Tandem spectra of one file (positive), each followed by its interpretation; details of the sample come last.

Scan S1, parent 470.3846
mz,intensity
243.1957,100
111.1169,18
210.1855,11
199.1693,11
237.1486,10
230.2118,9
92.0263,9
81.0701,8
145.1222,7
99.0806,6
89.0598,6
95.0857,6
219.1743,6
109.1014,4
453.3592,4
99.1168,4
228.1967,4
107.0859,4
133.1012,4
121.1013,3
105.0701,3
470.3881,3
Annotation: Tentative composition C27H52NO5+. Retention time: 677 s.
Annotated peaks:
- 470.3881 C27H52NO5+ precursor
- 243.1957 C14H27O3+
- 237.1486 C14H21O3+
- 230.2118 C13H28NO2+
- 219.1743 C15H23O+
- 210.1855 C13H24NO+
- 199.1693 C12H23O2+
- 145.1222 C8H17O2+
- 111.1169 C8H15+
- 109.1014 C8H13+
- 99.1168 C7H15+
- 99.0806 C6H11O+
- 95.0857 C7H11+
- 81.0701 C6H9+

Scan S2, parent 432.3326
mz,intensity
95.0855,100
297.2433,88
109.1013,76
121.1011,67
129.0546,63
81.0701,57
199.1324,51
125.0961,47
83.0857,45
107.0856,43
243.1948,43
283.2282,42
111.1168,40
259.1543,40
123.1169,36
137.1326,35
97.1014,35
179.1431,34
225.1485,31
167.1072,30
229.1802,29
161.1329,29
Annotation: C23H46NO6+; most likely C23H42O6 as [M+NH4]+. No structure assigned. Likely class: Fatty Acyls. A better scan would help confirm this. Retention time: 679 s.
Ranked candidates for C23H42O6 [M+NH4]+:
- methyl 9,10-diacetyloxyoctadecanoate, CCCCCCCCC(OC(C)=O)C(CCCCCCCC(=O)OC)OC(C)=O (34%)
- methyl 9,13-diacetyloxyoctadecanoate, CCCCCC(CCCC(CCCCCCCC(=O)OC)OC(C)=O)OC(C)=O (4%)
- none of these (62%)
Annotated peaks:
- 297.2433 C18H33O3+
- 259.1543 C13H23O5+
- 243.1948 C14H27O3+
- 229.1802 C13H25O3+
- 225.1485 C13H21O3+
- 199.1324 C11H19O3+
- 179.1431 C12H19O+
- 167.1072 C10H15O2+
- 161.1329 C12H17+
- 137.1326 C10H17+
- 129.0546 C6H9O3+
- 125.0961 C8H13O+
- 123.1169 C9H15+
- 121.1011 C9H13+
- 111.1168 C8H15+
- 109.1013 C8H13+
- 107.0856 C8H11+
- 97.1014 C7H13+
- 95.0855 C7H11+
- 83.0857 C6H11+
- 81.0701 C6H9+

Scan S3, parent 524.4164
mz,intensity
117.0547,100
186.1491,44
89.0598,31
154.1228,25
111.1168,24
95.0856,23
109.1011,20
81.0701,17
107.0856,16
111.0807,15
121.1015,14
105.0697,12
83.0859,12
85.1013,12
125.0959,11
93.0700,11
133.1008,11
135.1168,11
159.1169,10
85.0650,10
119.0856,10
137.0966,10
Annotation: Tentative composition C27H58NO8+. This ion alone may not settle the call. Retention time: 693 s.
Annotated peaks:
- 186.1491 C10H20NO2+
- 159.1169 C12H15+
- 154.1228 C9H16NO+
- 137.0966 C9H13O+
- 135.1168 C10H15+
- 133.1008 C10H13+
- 125.0959 C8H13O+
- 121.1015 C9H13+
- 119.0856 C9H11+
- 117.0547 C5H9O3+
- 111.1168 C8H15+
- 111.0807 C7H11O+
- 109.1011 C8H13+
- 107.0856 C8H11+
- 105.0697 C8H9+
- 95.0856 C7H11+
- 93.0700 C7H9+
- 85.1013 C6H13+
- 85.0650 C5H9O+
- 83.0859 C6H11+
- 81.0701 C6H9+

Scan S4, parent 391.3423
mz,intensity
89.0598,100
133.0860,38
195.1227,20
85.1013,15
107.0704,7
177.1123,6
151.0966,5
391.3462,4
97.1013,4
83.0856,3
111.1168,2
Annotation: Likely 2-[2-[2-(2-tetradecoxyethoxy)ethoxy]ethoxy]ethanol, CCCCCCCCCCCCCCOCCOCCOCCOCCO or a close isomer (C22H46O5, [M+H]+). Likely class: Organooxygen compounds. Retention time: 683 s.
Ranked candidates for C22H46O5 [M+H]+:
- 2-[2-[2-(2-tetradecoxyethoxy)ethoxy]ethoxy]ethanol, CCCCCCCCCCCCCCOCCOCCOCCOCCO (72%)
- none of these (28%)
Annotated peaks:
- 391.3462 C22H47O5+ precursor
- 195.1227 C8H19O5+
- 151.0966 C6H15O4+
- 107.0704 C4H11O3+
- 85.1013 C6H13+

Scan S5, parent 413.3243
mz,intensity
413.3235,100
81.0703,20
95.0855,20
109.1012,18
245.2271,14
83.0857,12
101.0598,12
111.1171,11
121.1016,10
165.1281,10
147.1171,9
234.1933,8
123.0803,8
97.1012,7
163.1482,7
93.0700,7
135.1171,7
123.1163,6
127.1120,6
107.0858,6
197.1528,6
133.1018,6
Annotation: Tentatively 2-[2-[2-(2-tetradecoxyethoxy)ethoxy]ethoxy]ethanol, CCCCCCCCCCCCCCOCCOCCOCCOCCO or a related isomer (C22H46O5, [M+Na]+). Likely class: Organooxygen compounds. This ion alone may not settle the call. Retention time: 684 s.
Annotated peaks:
- 413.3235 C22H46NaO5+ precursor
- 197.1528 C12H21O2+
- 165.1281 C11H17O+
- 163.1482 C12H19+
- 147.1171 C11H15+
- 135.1171 C10H15+
- 133.1018 C10H13+
- 127.1120 C8H15O+
- 123.1163 C9H15+
- 123.0803 C8H11O+
- 121.1016 C9H13+
- 111.1171 C8H15+
- 109.1012 C8H13+
- 107.0858 C8H11+
- 101.0598 C5H9O2+
- 97.1012 C7H13+
- 95.0855 C7H11+
- 93.0700 C7H9+
- 83.0857 C6H11+
- 81.0703 C6H9+

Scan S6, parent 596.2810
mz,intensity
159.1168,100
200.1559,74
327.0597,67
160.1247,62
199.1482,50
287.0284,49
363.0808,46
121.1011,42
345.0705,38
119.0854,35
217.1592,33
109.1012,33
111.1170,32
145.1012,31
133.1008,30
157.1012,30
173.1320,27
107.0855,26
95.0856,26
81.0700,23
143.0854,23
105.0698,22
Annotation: Fragments with one fitting formula: 173.1320 C13H17+, 159.1168 C12H15+, 157.1012 C12H13+, 145.1012 C11H13+, 143.0854 C11H11+, 133.1008 C10H13+, 121.1011 C9H13+, 119.0854 C9H11+, 111.1170 C8H15+, 109.1012 C8H13+, 107.0855 C8H11+, 105.0698 C8H9+, 95.0856 C7H11+, 81.0700 C6H9+. Retention time: 705 s.

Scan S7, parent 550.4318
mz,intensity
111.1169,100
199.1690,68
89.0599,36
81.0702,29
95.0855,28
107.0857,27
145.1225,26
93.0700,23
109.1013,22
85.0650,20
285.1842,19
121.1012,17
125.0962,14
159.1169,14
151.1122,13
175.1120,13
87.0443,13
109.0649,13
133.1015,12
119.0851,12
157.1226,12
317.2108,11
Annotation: Tentative composition C29H60NO8+. This ion alone may not settle the call. Retention time: 691 s.
Annotated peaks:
- 285.1842 C19H25O2+
- 199.1690 C12H23O2+
- 175.1120 C12H15O+
- 159.1169 C12H15+
- 157.1226 C9H17O2+
- 151.1122 C10H15O+
- 145.1225 C8H17O2+
- 133.1015 C10H13+
- 125.0962 C8H13O+
- 121.1012 C9H13+
- 119.0851 C9H11+
- 111.1169 C8H15+
- 109.1013 C8H13+
- 109.0649 C7H9O+
- 107.0857 C8H11+
- 95.0855 C7H11+
- 93.0700 C7H9+
- 87.0443 C4H7O2+
- 85.0650 C5H9O+
- 81.0702 C6H9+

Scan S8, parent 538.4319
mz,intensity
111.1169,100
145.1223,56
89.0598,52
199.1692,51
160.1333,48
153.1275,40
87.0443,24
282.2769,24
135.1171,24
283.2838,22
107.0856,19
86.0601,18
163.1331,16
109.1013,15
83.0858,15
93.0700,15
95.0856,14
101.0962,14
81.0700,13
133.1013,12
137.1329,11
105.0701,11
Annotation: Tentative composition C28H60NO8+. A better scan would help confirm this. Retention time: 690 s.
Annotated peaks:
- 199.1692 C12H23O2+
- 163.1331 C8H19O3+
- 160.1333 C8H18NO2+
- 153.1275 C10H17O+
- 145.1223 C8H17O2+
- 137.1329 C10H17+
- 135.1171 C10H15+
- 133.1013 C10H13+
- 111.1169 C8H15+
- 109.1013 C8H13+
- 107.0856 C8H11+
- 105.0701 C8H9+
- 101.0962 C6H13O+
- 95.0856 C7H11+
- 93.0700 C7H9+
- 87.0443 C4H7O2+
- 83.0858 C6H11+
- 81.0700 C6H9+

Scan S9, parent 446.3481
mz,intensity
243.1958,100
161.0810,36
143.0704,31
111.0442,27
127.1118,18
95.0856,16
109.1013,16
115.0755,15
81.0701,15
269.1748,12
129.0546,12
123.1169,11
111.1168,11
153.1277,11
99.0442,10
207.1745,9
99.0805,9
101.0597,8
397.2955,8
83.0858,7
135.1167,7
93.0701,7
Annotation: C24H48NO6+; most likely C24H44O6 as [M+NH4]+. No structure assigned. Retention time: 681 s.
Annotated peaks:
- 397.2955 C23H41O5+
- 243.1958 C14H27O3+
- 207.1745 C14H23O+
- 161.0810 C7H13O4+
- 153.1277 C10H17O+
- 143.0704 C7H11O3+
- 135.1167 C10H15+
- 129.0546 C6H9O3+
- 127.1118 C8H15O+
- 123.1169 C9H15+
- 115.0755 C6H11O2+
- 111.1168 C8H15+
- 111.0442 C6H7O2+
- 109.1013 C8H13+
- 101.0597 C5H9O2+
- 99.0805 C6H11O+
- 99.0442 C5H7O2+
- 95.0856 C7H11+
- 93.0701 C7H9+
- 83.0858 C6H11+
- 81.0701 C6H9+

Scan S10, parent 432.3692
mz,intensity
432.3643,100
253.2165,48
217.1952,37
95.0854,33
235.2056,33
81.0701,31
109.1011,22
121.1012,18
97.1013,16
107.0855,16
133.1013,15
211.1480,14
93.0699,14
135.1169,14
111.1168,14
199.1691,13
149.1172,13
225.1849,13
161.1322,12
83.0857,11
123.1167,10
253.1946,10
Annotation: Ranked ion formulas (unconfirmed): C24H50NO5+ 0.64. If C24H50NO5+: assigned ions: 235.2056 C16H27O+, 225.1849 C14H25O2+, 217.1952 C16H25+, 211.1480 C16H19+, 199.1691 C12H23O2+, 161.1322 C12H17+, 149.1172 C7H17O3+, 135.1169 C10H15+, 133.1013 C10H13+, 123.1167 C9H15+, 121.1012 C9H13+, 111.1168 C8H15+, 109.1011 C8H13+, 107.0855 C8H11+, 97.1013 C7H13+, 95.0854 C7H11+, 93.0699 C7H9+, 83.0857 C6H11+, 81.0701 C6H9+. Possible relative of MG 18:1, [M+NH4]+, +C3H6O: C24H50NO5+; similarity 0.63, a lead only. Retention time: 698 s.

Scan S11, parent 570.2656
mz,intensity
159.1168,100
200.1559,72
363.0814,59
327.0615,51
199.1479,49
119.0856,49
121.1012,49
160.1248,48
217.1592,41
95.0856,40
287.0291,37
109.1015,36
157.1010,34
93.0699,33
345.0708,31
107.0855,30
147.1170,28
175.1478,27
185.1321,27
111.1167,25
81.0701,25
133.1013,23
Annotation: Fragments with one fitting formula: 159.1168 C12H15+, 157.1010 C12H13+, 147.1170 C11H15+, 133.1013 C10H13+, 121.1012 C9H13+, 119.0856 C9H11+, 111.1167 C8H15+, 109.1015 C8H13+, 107.0855 C8H11+, 95.0856 C7H11+, 93.0699 C7H9+, 81.0701 C6H9+. Retention time: 688 s.

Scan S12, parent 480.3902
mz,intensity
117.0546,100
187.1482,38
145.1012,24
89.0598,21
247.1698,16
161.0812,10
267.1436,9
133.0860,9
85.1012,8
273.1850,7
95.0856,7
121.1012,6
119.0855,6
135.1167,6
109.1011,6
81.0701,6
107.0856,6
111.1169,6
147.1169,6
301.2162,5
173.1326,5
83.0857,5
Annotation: C25H54NO7+; most likely C25H50O7 as [M+NH4]+. No structure assigned. A better scan would help confirm this. Retention time: 694 s.
Ranked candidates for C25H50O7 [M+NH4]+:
- C=CCOCCOCCOCCOCCOCCOCCOCCCCCCCCCC (10%)
- none of these (90%)
Annotated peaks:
- 267.1436 C11H23O7+
- 247.1698 C16H23O2+
- 187.1482 C14H19+
- 173.1326 C13H17+
- 161.0812 C7H13O4+
- 147.1169 C11H15+
- 145.1012 C11H13+
- 135.1167 C10H15+
- 121.1012 C9H13+
- 119.0855 C9H11+
- 117.0546 C5H9O3+
- 111.1169 C8H15+
- 109.1011 C8H13+
- 107.0856 C8H11+
- 95.0856 C7H11+
- 85.1012 C6H13+
- 83.0857 C6H11+
- 81.0701 C6H9+

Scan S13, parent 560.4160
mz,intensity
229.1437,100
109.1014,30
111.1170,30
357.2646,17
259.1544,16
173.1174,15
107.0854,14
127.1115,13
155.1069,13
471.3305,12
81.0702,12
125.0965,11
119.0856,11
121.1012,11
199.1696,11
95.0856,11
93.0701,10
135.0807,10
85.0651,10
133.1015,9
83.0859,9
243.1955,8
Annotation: C30H58NO8+; most likely C30H54O8 as [M+NH4]+. No structure assigned. Retention time: 693 s.
Annotated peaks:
- 471.3305 C26H47O7+
- 259.1544 C13H23O5+
- 243.1955 C14H27O3+
- 229.1437 C12H21O4+
- 199.1696 C12H23O2+
- 173.1174 C9H17O3+
- 155.1069 C9H15O2+
- 135.0807 C9H11O+
- 133.1015 C10H13+
- 127.1115 C8H15O+
- 125.0965 C8H13O+
- 121.1012 C9H13+
- 119.0856 C9H11+
- 111.1170 C8H15+
- 109.1014 C8H13+
- 107.0854 C8H11+
- 95.0856 C7H11+
- 93.0701 C7H9+
- 85.0651 C5H9O+
- 83.0859 C6H11+
- 81.0702 C6H9+

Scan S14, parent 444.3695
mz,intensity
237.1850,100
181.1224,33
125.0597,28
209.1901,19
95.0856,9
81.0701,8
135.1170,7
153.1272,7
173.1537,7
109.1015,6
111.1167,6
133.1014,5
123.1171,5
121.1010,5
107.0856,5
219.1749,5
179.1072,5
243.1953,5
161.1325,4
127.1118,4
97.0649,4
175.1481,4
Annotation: Tentative composition C25H50NO5+. Retention time: 687 s.
Annotated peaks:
- 243.1953 C14H27O3+
- 237.1850 C15H25O2+
- 219.1749 C15H23O+
- 209.1901 C14H25O+
- 181.1224 C11H17O2+
- 179.1072 C11H15O2+
- 175.1481 C13H19+
- 173.1537 C10H21O2+
- 161.1325 C12H17+
- 153.1272 C10H17O+
- 135.1170 C10H15+
- 133.1014 C10H13+
- 127.1118 C8H15O+
- 125.0597 C7H9O2+
- 123.1171 C9H15+
- 121.1010 C9H13+
- 111.1167 C8H15+
- 109.1015 C8H13+
- 107.0856 C8H11+
- 97.0649 C6H9O+
- 95.0856 C7H11+
- 81.0701 C6H9+

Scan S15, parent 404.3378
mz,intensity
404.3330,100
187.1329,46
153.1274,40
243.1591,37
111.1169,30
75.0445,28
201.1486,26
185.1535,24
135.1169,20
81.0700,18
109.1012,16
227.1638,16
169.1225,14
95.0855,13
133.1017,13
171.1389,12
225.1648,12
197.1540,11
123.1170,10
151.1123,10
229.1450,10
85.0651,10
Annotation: Fragments with one fitting formula: 169.1225 C10H17O2+, 153.1274 C10H17O+, 135.1169 C10H15+, 123.1170 C9H15+, 111.1169 C8H15+, 109.1012 C8H13+, 95.0855 C7H11+, 85.0651 C5H9O+, 81.0700 C6H9+, 75.0445 C3H7O2+. Ranked ion formulas (unconfirmed): C22H46NO5+ 0.42. Retention time: 689 s.

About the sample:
Source given for the study: environmental samples
Instrument: Q Exactive
Study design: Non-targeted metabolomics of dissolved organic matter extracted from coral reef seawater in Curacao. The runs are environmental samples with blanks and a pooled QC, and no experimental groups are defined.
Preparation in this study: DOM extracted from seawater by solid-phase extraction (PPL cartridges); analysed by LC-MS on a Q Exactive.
Sample: setting: coral reef; method: Q Exactive LC-MS; material: coral reef seawater dissolved organic matter; extract: solid-phase extraction (PPL)
Project: DOM - Curacao Coral Reef
